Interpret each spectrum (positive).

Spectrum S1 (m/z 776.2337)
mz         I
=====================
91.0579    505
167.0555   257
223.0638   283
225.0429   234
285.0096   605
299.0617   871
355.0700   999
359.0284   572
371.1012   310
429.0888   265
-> Reads as siloxane background ion. RT 7.6 min.

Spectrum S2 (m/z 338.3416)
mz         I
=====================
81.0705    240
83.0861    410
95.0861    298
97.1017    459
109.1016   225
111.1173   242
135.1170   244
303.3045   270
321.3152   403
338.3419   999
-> Peaks explained: 97.1017 C7H13+, 83.0861 C6H11+. C22H44NO+; most likely C22H43NO as [M+H]+. No structure assigned. RT 7.7 min.

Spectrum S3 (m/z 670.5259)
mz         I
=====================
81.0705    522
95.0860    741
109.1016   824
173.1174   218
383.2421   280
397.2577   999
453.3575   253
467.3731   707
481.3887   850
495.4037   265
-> Candidate ion formulas, none certain: C38H72NO8+ 0.78. The first would be C38H71NO8 as [M+H]+. Fragments with one fitting formula: 109.1016 C8H13+, 95.0860 C7H11+, 81.0705 C6H9+. RT 7.7 min.

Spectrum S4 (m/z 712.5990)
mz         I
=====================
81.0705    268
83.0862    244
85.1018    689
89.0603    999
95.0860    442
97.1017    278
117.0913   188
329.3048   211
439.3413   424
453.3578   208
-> Fragments with one fitting formula: 97.1017 C7H13+, 95.0860 C7H11+, 89.0603 C4H9O2+, 85.1018 C6H13+, 81.0705 C6H9+. Possible markers: 89.0603 (polyethylene glycol unit). RT 7.7 min.

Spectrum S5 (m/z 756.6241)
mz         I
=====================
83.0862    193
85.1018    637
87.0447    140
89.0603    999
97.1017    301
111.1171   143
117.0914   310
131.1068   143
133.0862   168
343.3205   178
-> Assigned ions: 117.0914 C6H13O2+, 97.1017 C7H13+, 85.1018 C6H13+. C40H86NO11+; most likely C40H82O11 as [M+NH4]+. No structure assigned. RT 7.7 min.
Candidates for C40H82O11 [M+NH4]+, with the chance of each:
- CCCCCCCCCCCCCCOCCOCCOCCOCCOCCOCCOCCOCCOCCOCCOCCCCCC (in silico): 0.05
- CCCCCCCCCCCCCCOCC(C)OCC(C)OCC(C)OCC(C)OCC(C)OCC(C)OCCOCCOCCOCCO: 0.05
- not listed: 0.90

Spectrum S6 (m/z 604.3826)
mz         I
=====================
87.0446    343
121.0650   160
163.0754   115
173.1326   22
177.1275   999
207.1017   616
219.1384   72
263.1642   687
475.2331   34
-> Fragment formulas: 263.1642 C16H23O3+, 177.1275 C12H17O+. Likely Cc1cc(CCC(=O)OCCOCCOCCOC(=O)CCc2cc(C)c(O)c(C(C)(C)C)c2)cc(C(C)(C)C)c1O (C34H50O8, [M+NH4]+). RT 7.6 min.
Candidates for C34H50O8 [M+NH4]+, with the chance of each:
- Cc1cc(CCC(=O)OCCOCCOCCOC(=O)CCc2cc(C)c(O)c(C(C)(C)C)c2)cc(C(C)(C)C)c1O: 0.85
- not listed: 0.15

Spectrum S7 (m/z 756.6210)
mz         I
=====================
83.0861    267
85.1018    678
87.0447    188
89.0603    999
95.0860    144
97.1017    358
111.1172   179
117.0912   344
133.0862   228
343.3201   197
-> Assigned ions: 117.0912 C6H13O2+, 97.1017 C7H13+, 85.1018 C6H13+, 83.0861 C6H11+. C40H86NO11+; most likely C40H82O11 as [M+NH4]+. No structure assigned. RT 7.8 min.
Candidates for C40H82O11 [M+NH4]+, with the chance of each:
- CCCCCCCCCCCCCCOCCOCCOCCOCCOCCOCCOCCOCCOCCOCCOCCCCCC (in silico): 0.05
- CCCCCCCCCCCCCCOCC(C)OCC(C)OCC(C)OCC(C)OCC(C)OCC(C)OCCOCCOCCOCCO: 0.05
- not listed: 0.90

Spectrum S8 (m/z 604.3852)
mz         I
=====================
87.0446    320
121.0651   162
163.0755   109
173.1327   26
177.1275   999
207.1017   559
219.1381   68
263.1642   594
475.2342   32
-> Fragment formulas: 263.1642 C16H23O3+, 207.1017 C12H15O3+, 177.1275 C12H17O+, 163.0755 C10H11O2+, 121.0651 C8H9O+, 87.0446 C4H7O2+. Likely Cc1cc(CCC(=O)OCCOCCOCCOC(=O)CCc2cc(C)c(O)c(C(C)(C)C)c2)cc(C(C)(C)C)c1O (C34H50O8, [M+NH4]+). RT 7.6 min.
Candidates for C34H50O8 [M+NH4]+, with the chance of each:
- Cc1cc(CCC(=O)OCCOCCOCCOC(=O)CCc2cc(C)c(O)c(C(C)(C)C)c2)cc(C(C)(C)C)c1O: 0.85
- not listed: 0.15

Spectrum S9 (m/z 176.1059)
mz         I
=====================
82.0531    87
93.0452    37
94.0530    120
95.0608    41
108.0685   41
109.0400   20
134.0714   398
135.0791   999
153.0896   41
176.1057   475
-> Tentative composition C11H14NO+. This spectrum alone may not be enough to confirm it. RT 7.7 min.

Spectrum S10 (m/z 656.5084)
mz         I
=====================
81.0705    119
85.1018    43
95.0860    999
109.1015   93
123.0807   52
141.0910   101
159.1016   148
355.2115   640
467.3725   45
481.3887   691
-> Assigned ions: 481.3887 C29H53O5+, 355.2115 C19H31O6+, 95.0860 C7H11+. C37H70NO8+; most likely C37H66O8 as [M+NH4]+. No structure assigned. RT 7.7 min.
Candidates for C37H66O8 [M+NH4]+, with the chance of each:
- Bullatalicin, CCCCCCCCCCC(O)C1CCC(C(O)CCC(O)C2CCC(CCCCCCCC(O)CC3=CC(C)OC3=O)O2)O1: 0.21
- not listed: 0.79

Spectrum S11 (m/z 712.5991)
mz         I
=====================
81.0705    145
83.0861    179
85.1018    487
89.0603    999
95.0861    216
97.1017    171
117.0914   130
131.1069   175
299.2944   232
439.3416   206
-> Candidate ion formulas, none certain: C42H83NO5P+ 0.33. Fragments with one fitting formula: 97.1017 C7H13+, 95.0861 C7H11+, 89.0603 C4H9O2+, 85.1018 C6H13+, 83.0861 C6H11+. Possible markers: 89.0603 (polyethylene glycol unit). RT 7.8 min.

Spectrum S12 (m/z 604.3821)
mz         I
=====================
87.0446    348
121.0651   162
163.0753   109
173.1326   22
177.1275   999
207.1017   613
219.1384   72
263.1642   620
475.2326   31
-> Main product ions: 263.1642 C16H23O3+, 177.1275 C12H17O+. Likely Cc1cc(CCC(=O)OCCOCCOCCOC(=O)CCc2cc(C)c(O)c(C(C)(C)C)c2)cc(C(C)(C)C)c1O (C34H50O8, [M+NH4]+). RT 7.8 min.
Candidates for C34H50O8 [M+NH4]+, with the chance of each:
- Cc1cc(CCC(=O)OCCOCCOCCOC(=O)CCc2cc(C)c(O)c(C(C)(C)C)c2)cc(C(C)(C)C)c1O: 0.85
- not listed: 0.15

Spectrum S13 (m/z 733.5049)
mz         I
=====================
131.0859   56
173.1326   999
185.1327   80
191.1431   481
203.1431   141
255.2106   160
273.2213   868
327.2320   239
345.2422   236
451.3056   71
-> Fragment formulas: 273.2213 C19H29O+, 173.1326 C13H17+. Tentative composition C46H69O7+. RT 7.8 min.

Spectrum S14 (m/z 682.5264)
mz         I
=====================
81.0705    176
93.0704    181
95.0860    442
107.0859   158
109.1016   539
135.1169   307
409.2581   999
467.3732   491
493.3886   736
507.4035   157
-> Tentative composition C39H72NO8+. This ion alone may not settle the call. RT 7.7 min.

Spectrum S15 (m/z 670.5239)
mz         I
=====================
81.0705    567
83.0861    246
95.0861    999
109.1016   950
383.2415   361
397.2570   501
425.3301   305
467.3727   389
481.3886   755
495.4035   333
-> Fragments with one fitting formula: 109.1016 C8H13+, 95.0861 C7H11+, 83.0861 C6H11+, 81.0705 C6H9+. RT 7.6 min.

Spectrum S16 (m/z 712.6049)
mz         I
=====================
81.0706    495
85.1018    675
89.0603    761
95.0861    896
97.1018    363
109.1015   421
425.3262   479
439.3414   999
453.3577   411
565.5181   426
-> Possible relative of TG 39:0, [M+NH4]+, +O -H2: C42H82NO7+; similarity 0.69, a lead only. Fragments with one fitting formula: 109.1015 C8H13+, 95.0861 C7H11+, 89.0603 C4H9O2+, 85.1018 C6H13+, 81.0706 C6H9+. Possible markers: 89.0603 (polyethylene glycol unit). RT 7.7 min.

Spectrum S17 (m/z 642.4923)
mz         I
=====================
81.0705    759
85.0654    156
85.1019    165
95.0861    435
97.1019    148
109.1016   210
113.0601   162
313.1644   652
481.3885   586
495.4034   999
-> Candidate ion formulas, none certain: C36H68NO8+ 0.66. Assuming C36H68NO8+: main product ions: 495.4034 C30H55O5+, 481.3885 C29H53O5+, 313.1644 C16H25O6+, 81.0705 C6H9+. RT 7.8 min.

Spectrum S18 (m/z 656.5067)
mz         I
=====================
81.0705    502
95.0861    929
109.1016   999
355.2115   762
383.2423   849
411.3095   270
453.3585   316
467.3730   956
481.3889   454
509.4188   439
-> Tentative composition C37H70NO8+. A better scan would help confirm this. RT 7.8 min.
Candidates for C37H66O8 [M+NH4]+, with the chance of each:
- Bullatalicin, CCCCCCCCCCC(O)C1CCC(C(O)CCC(O)C2CCC(CCCCCCCC(O)CC3=CC(C)OC3=O)O2)O1: 0.13
- not listed: 0.87

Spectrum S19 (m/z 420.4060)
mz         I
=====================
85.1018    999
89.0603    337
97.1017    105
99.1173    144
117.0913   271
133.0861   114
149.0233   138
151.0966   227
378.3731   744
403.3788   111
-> Fragments with one fitting formula: 99.1173 C7H15+, 97.1017 C7H13+, 89.0603 C4H9O2+, 85.1018 C6H13+. Possible markers: 89.0603 (polyethylene glycol unit). RT 7.6 min.

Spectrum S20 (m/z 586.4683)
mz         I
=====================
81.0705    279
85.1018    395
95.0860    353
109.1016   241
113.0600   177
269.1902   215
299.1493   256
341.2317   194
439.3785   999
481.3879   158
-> Candidate ion formulas, none certain: C33H64NO7+ 0.85. Assuming C33H64NO7+: peaks explained: 439.3785 C27H51O4+, 95.0860 C7H11+, 85.1018 C6H13+. RT 7.6 min.

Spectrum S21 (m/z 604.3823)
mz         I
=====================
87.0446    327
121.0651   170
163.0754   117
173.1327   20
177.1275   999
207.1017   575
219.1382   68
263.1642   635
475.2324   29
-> Peaks explained: 263.1642 C16H23O3+, 207.1017 C12H15O3+, 177.1275 C12H17O+, 163.0754 C10H11O2+, 121.0651 C8H9O+, 87.0446 C4H7O2+. Likely Cc1cc(CCC(=O)OCCOCCOCCOC(=O)CCc2cc(C)c(O)c(C(C)(C)C)c2)cc(C(C)(C)C)c1O (C34H50O8, [M+NH4]+). RT 7.7 min.
Candidates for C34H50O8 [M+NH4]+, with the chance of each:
- Cc1cc(CCC(=O)OCCOCCOCCOC(=O)CCc2cc(C)c(O)c(C(C)(C)C)c2)cc(C(C)(C)C)c1O: 0.85
- not listed: 0.15

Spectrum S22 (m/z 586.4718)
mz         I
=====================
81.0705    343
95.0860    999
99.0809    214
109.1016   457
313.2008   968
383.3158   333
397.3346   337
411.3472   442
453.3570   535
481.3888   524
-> Fragments with one fitting formula: 109.1016 C8H13+, 99.0809 C6H11O+, 95.0860 C7H11+, 81.0705 C6H9+. RT 7.8 min.

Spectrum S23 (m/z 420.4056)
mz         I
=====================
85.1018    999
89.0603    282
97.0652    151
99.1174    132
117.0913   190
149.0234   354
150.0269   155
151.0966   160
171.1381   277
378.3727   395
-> Fragments with one fitting formula: 99.1174 C7H15+, 97.0652 C6H9O+, 89.0603 C4H9O2+, 85.1018 C6H13+. Possible markers: 89.0603 (polyethylene glycol unit). RT 7.7 min.

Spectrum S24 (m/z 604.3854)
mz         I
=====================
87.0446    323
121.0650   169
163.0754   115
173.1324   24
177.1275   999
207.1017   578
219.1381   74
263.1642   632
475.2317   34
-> Assigned ions: 263.1642 C16H23O3+, 177.1275 C12H17O+. Likely Cc1cc(CCC(=O)OCCOCCOCCOC(=O)CCc2cc(C)c(O)c(C(C)(C)C)c2)cc(C(C)(C)C)c1O (C34H50O8, [M+NH4]+). RT 7.8 min.
Candidates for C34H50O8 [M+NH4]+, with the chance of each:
- Cc1cc(CCC(=O)OCCOCCOCCOC(=O)CCc2cc(C)c(O)c(C(C)(C)C)c2)cc(C(C)(C)C)c1O: 0.85
- not listed: 0.15

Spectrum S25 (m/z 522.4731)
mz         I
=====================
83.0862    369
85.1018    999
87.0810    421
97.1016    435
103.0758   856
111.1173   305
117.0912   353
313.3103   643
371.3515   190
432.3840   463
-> Fragments with one fitting formula: 103.0758 C5H11O2+, 97.1016 C7H13+, 87.0810 C5H11O+, 85.1018 C6H13+, 83.0862 C6H11+. RT 7.8 min.

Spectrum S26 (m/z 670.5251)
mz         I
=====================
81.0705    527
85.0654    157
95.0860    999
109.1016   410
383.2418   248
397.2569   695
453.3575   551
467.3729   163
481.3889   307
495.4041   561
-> Tentative composition C38H72NO8+. RT 7.8 min.

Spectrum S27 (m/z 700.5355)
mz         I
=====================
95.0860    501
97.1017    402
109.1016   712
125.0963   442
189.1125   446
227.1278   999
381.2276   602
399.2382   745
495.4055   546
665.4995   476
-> Fragment formulas: 399.2382 C21H35O7+, 227.1278 C12H19O4+, 109.1016 C8H13+. Tentative composition C39H74NO9+. RT 7.7 min.

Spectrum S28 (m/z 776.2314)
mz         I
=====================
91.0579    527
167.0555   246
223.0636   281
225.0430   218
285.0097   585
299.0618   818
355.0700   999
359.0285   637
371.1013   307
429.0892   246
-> Reads as siloxane background ion. RT 7.7 min.

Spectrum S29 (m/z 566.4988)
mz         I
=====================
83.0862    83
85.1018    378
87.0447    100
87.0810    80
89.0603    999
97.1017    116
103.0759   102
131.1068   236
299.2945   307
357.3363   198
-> Fragments: 299.2945 C19H39O2+, 131.1068 C7H15O2+, 103.0759 C5H11O2+, 97.1017 C7H13+, 87.0447 C4H7O2+, 85.1018 C6H13+. Tentatively CCCCCCCCCCCCCCCOCC(C)OCC(C)OCC(C)OCC(C)OCCOCCO or a related isomer (C31H64O7, [M+NH4]+). RT 7.7 min.
Candidates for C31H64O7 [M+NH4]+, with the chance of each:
- CCCCCCCCCCCCCCCOCC(C)OCC(C)OCC(C)OCC(C)OCCOCCO: 0.21
- not listed: 0.79

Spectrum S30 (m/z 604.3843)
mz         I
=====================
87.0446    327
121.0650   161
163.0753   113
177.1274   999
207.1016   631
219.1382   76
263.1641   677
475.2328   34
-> Main product ions: 263.1641 C16H23O3+, 207.1016 C12H15O3+, 177.1274 C12H17O+, 87.0446 C4H7O2+. Likely Cc1cc(CCC(=O)OCCOCCOCCOC(=O)CCc2cc(C)c(O)c(C(C)(C)C)c2)cc(C(C)(C)C)c1O (C34H50O8, [M+NH4]+). RT 7.9 min.
Candidates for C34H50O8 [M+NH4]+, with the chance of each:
- Cc1cc(CCC(=O)OCCOCCOCCOC(=O)CCc2cc(C)c(O)c(C(C)(C)C)c2)cc(C(C)(C)C)c1O: 0.85
- not listed: 0.15

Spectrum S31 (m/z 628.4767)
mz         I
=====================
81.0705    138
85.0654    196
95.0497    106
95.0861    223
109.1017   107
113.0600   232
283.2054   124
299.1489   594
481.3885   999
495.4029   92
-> Candidate ion formulas, none certain: C35H66NO8+ 0.62. Assuming C35H66NO8+: main product ions: 481.3885 C29H53O5+, 299.1489 C15H23O6+. RT 7.6 min.

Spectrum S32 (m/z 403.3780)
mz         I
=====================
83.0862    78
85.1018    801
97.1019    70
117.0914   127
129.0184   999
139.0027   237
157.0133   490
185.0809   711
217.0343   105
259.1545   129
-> Assigned ions: 117.0914 C6H13O2+, 97.1019 C7H13+, 85.1018 C6H13+, 83.0862 C6H11+. C24H51O4+; most likely C24H50O4 as [M+H]+. No structure assigned. RT 7.7 min.

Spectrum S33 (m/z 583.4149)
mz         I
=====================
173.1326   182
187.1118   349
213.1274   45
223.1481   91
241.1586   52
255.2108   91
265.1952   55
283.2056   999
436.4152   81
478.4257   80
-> Main product ions: 283.2056 C20H27O+, 265.1952 C20H25+, 255.2108 C19H27+, 223.1481 C17H19+, 187.1118 C13H15O+, 173.1326 C13H17+. Tentative composition C40H55O3+. RT 7.7 min.
Candidates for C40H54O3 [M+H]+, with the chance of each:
- fritschiellaxanthin, CC(C=CC=C(C)C=CC1=C(C)C(=O)C(O)CC1(C)C)=CC=CC=C(C)C=CC=C(C)C=CC1C(C)=CC(O)CC1(C)C: 0.14
- not listed: 0.86

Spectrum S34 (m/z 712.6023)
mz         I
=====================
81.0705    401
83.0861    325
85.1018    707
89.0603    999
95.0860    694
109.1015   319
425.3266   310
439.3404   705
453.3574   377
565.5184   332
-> Fragments with one fitting formula: 95.0860 C7H11+, 89.0603 C4H9O2+, 85.1018 C6H13+, 83.0861 C6H11+, 81.0705 C6H9+. Possible markers: 89.0603 (polyethylene glycol unit). RT 7.7 min.

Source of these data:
Instrument: Q Exactive
Study design: The design appears to include several culture groups (coded 1, 2 and C) with blanks and a pooled QC.
Run type: blank
Title: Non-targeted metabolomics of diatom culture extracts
